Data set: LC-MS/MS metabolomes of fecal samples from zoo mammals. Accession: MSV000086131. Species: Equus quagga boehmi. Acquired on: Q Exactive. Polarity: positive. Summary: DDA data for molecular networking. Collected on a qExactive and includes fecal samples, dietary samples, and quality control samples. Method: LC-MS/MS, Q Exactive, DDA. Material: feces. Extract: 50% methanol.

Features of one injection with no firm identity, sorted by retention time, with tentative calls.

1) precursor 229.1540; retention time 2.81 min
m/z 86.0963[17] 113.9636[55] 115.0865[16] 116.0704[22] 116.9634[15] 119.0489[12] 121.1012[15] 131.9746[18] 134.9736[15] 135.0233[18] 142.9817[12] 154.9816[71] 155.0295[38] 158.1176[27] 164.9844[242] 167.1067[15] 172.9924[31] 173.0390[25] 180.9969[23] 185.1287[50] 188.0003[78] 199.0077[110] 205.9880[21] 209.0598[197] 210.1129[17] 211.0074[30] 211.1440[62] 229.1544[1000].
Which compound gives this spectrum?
Composition C11H21N2O3+; not identified further. A better scan would help confirm this.

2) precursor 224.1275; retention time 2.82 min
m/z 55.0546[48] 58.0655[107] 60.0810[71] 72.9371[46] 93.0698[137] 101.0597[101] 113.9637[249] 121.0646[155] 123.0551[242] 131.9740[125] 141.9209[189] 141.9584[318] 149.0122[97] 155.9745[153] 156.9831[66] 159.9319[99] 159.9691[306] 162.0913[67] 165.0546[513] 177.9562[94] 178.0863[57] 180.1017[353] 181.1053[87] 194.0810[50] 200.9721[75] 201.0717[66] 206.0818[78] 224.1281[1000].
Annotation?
Ion formula probably C12H18NO3+.

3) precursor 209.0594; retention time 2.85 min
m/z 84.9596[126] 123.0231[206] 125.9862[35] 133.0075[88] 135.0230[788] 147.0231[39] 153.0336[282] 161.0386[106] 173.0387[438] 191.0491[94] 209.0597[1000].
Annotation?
Ion formula probably C14H9O2+. A better scan would help confirm this.

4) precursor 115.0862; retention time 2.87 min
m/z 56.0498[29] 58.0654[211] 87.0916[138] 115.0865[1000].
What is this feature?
[M+H]+ of C5H10N2O; best candidate, uncertain: 1,3-Dimethyl-2-imidazolidinone, CN1CCN(C)C1=O.
Assigned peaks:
115.0865 C5H11N2O+ (precursor)
87.0916 C4H11N2+ loss of CO
58.0654 C3H8N+ loss of C2H3NO
56.0498 C3H6N+ loss of C2H5NO
Ranked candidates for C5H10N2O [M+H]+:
0.68 1,3-Dimethyl-2-imidazolidinone, CN1CCN(C)C1=O
0.07 1-methylpiperazin-2-one, CN1CCNCC1=O
0.25 none of these

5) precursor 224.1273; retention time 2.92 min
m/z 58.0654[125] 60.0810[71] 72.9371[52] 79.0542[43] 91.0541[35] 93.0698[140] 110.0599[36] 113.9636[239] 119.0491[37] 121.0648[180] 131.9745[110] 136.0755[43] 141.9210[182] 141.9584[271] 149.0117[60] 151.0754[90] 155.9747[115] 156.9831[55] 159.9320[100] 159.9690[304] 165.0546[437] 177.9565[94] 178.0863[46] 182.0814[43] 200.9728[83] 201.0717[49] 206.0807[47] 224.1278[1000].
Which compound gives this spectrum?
Composition C12H18NO3+; not identified further. A better scan would help confirm this.

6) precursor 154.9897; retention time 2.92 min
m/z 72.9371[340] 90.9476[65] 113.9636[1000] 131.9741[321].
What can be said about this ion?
Reads as inorganic or metal-containing ion.

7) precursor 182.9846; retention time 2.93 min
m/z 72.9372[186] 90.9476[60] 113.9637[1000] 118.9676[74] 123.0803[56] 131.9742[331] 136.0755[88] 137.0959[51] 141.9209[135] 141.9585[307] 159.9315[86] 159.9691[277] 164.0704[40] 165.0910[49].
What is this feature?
Reads as inorganic or metal-containing ion.

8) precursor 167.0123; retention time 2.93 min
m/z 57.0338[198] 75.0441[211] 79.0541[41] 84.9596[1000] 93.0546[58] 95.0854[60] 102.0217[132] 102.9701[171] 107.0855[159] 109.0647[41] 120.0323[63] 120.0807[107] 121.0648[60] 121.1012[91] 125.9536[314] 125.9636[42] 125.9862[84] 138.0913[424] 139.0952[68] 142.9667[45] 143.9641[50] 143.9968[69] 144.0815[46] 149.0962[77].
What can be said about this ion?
Reads as inorganic or metal-containing ion. A better scan would help confirm this.

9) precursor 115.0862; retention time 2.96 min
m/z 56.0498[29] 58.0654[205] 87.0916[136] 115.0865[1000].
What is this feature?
[M+H]+ of C5H10N2O; best candidate, uncertain: 1,3-Dimethyl-2-imidazolidinone, CN1CCN(C)C1=O.
Assigned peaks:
115.0865 C5H11N2O+ (precursor)
87.0916 C4H11N2+ loss of CO
58.0654 C3H8N+ loss of C2H3NO
56.0498 C3H6N+ loss of C2H5NO
Ranked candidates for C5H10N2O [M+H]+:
0.68 1,3-Dimethyl-2-imidazolidinone, CN1CCN(C)C1=O
0.07 1-methylpiperazin-2-one, CN1CCNCC1=O
0.25 none of these

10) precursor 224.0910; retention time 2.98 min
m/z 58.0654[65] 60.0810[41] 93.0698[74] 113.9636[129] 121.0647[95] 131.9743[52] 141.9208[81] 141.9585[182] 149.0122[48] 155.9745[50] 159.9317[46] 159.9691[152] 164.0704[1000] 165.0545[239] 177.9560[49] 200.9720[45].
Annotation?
Ion formula probably C11H14NO4+.
Assigned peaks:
165.0545 C9H9O3+ loss of C2H5NO
164.0704 C9H10NO2+ loss of C2H4O2
121.0647 C8H9O+
93.0698 C7H9+
60.0810 C3H10N+
58.0654 C3H8N+

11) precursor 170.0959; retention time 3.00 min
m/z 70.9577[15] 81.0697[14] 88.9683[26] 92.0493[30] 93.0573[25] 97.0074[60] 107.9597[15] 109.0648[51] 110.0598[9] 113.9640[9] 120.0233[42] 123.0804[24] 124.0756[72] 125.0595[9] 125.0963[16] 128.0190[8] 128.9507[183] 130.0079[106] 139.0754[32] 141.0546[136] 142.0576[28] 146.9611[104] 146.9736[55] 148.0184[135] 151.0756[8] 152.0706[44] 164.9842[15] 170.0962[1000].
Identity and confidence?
Ion formula probably C12H12N+.

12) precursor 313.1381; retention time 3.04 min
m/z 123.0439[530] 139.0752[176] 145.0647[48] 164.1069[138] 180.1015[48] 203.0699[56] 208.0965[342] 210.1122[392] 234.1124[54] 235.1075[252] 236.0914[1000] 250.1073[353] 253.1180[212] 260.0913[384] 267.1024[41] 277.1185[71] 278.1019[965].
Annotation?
Ion formula probably C14H21N2O6+.
Assigned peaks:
278.1019 C14H16NO5+ loss of H2O + NH3
277.1185 C14H17N2O4+ loss of 2 H2O
260.0913 C14H14NO4+ loss of 2 H2O + NH3
253.1180 C12H17N2O4+ loss of C2H4O2
250.1073 C13H16NO4+ loss of CH5NO2
236.0914 C12H14NO4+ loss of C2H7NO2
235.1075 C12H15N2O3+ loss of C2H6O3
234.1124 C13H16NO3+ loss of CH5NO3
210.1122 C11H16NO3+
208.0965 C11H14NO3+
203.0699 C12H11O3+
180.1015 C10H14NO2+
164.1069 C10H14NO+
145.0647 C10H9O+
139.0752 C8H11O2+
123.0439 C7H7O2+

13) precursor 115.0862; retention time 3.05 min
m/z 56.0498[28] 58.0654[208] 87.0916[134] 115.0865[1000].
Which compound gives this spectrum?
[M+H]+ of C5H10N2O; best candidate, uncertain: 1,3-Dimethyl-2-imidazolidinone, CN1CCN(C)C1=O.
Assigned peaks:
115.0865 C5H11N2O+ (precursor)
87.0916 C4H11N2+ loss of CO
58.0654 C3H8N+ loss of C2H3NO
56.0498 C3H6N+ loss of C2H5NO
Ranked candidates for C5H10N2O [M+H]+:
0.68 1,3-Dimethyl-2-imidazolidinone, CN1CCN(C)C1=O
0.07 1-methylpiperazin-2-one, CN1CCNCC1=O
0.25 none of these

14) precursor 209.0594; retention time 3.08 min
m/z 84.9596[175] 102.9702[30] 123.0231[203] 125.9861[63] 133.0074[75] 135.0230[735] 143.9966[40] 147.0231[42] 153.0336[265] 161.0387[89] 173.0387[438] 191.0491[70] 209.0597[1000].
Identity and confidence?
Probably not a sample metabolite as such: calcium adduct ion, CaC8H13N2O2+. A better scan would help confirm this.

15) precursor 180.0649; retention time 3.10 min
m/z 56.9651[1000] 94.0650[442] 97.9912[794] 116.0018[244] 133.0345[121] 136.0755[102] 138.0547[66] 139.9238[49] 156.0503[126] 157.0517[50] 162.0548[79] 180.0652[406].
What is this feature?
Composition C9H10NO3+; not identified further. Some main peaks are unassigned, so the spectrum may be mixed.

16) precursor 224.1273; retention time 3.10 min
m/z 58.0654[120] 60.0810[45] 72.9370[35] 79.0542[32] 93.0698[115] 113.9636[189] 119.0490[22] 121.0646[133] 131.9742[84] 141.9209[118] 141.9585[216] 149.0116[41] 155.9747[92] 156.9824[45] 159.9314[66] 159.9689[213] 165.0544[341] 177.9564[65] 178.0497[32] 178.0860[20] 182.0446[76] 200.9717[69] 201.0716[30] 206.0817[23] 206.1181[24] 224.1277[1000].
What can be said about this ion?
Composition C12H18NO3+; not identified further. A better scan would help confirm this.

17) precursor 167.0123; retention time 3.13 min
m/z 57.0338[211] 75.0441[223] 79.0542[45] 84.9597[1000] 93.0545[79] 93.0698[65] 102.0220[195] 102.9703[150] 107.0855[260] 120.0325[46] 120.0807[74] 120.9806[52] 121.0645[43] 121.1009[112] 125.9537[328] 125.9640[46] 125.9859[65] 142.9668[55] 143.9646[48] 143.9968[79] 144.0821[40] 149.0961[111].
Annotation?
Reads as inorganic or metal-containing ion. A better scan would help confirm this.

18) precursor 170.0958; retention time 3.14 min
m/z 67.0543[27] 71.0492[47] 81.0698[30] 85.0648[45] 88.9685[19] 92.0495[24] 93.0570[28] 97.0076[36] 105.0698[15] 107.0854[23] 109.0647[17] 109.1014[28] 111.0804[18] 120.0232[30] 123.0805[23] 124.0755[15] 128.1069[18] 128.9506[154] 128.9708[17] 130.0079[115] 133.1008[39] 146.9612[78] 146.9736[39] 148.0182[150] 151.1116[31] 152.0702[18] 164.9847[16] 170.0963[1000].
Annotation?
Ion formula probably C12H12N+.

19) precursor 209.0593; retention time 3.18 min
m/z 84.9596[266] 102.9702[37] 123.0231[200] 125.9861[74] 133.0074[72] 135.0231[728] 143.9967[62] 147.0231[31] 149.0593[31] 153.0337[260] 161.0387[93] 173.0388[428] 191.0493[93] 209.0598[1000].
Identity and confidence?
Probably not a sample metabolite as such: calcium adduct ion, CaC8H13N2O2+. A better scan would help confirm this.
